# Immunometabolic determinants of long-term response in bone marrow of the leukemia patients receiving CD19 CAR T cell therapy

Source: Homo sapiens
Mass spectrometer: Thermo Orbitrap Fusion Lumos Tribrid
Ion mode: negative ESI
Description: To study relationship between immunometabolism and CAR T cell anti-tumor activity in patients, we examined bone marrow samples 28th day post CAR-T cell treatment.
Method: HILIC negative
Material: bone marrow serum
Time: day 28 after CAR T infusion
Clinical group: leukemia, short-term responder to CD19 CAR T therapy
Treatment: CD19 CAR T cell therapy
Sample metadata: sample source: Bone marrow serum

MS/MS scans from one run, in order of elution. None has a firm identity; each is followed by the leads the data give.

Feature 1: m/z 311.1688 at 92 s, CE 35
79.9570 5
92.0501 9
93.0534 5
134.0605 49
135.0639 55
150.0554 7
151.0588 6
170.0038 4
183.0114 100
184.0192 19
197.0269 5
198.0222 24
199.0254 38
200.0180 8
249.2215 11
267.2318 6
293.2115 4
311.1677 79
C17H27O3S-; most likely C17H28O3S as [M-H]-. No structure assigned.

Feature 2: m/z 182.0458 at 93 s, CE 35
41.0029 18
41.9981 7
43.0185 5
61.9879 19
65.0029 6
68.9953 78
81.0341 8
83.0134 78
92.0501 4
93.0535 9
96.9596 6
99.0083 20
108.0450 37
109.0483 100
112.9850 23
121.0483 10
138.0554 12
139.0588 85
Tentative composition C8H8NO4-. Some main peaks are unassigned, so the spectrum may be mixed.

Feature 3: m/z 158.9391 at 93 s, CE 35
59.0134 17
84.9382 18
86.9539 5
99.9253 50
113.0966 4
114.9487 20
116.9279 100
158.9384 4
Likely inorganic or metal-containing ion. (p = 0.80)

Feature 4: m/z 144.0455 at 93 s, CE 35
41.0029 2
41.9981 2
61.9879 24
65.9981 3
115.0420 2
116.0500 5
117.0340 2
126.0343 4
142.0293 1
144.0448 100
The ion is C9H6NO-.

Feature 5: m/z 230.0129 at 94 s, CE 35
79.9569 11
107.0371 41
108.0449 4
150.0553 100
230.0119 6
[M-H]- of C8H9NO5S; probably Paracetamol sulfate, CC(=O)Nc1ccc(OS(=O)(=O)O)cc1 or a near isomer. (p = 0.82).
Peak assignments: 107.0371 C6H5NO-• | 108.0449 C6H6NO- | 150.0553 C8H8NO2- (SO3 lost) | 230.0119 C8H8NO5S- precursor
Possible structures for C8H9NO5S [M-H]- (probability): Paracetamol sulfate, CC(=O)Nc1ccc(OS(=O)(=O)O)cc1 47% | none of these 53%

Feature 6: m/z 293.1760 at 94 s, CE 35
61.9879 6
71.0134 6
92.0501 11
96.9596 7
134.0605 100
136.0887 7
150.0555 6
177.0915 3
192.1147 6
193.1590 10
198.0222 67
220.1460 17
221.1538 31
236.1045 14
C17H25O4-; most likely C17H26O4 as [M-H]-. No structure assigned. Some main peaks are unassigned, so the spectrum may be mixed.

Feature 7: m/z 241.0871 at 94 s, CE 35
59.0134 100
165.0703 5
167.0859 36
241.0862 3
[M-H]- of C15H14O3, probably 2-benzhydryloxyacetic acid, O=C(O)COC(c1ccccc1)c1ccccc1. (p = 0.78).
Peak assignments: 59.0134 C2H3O2- acetate or sugar cross-ring ion | 165.0703 C13H9- (C2H4O3 lost) | 167.0859 C13H11- (C2H2O3 lost) | 241.0862 C15H13O3- precursor
Possible structures for C15H14O3 [M-H]- (probability): 2-benzhydryloxyacetic acid, O=C(O)COC(c1ccccc1)c1ccccc1 78% | none of these 22%

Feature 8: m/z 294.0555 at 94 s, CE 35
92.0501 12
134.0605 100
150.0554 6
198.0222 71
[M-H]- of C12H13N3O4S; best candidate, uncertain: Acetyl-sulfamethoxazole, CC(=O)Nc1ccc(S(=O)(=O)Nc2cc(C)on2)cc1. (p = 0.53).
Peak assignments: 92.0501 C6H6N- | 134.0605 C8H8NO- | 150.0554 C8H8NO2- | 198.0222 C8H8NO3S- (C4H4N2O lost)
Possible structures for C12H13N3O4S [M-H]- (probability): Acetyl-sulfamethoxazole, CC(=O)Nc1ccc(S(=O)(=O)Nc2cc(C)on2)cc1 53% | none of these 47%
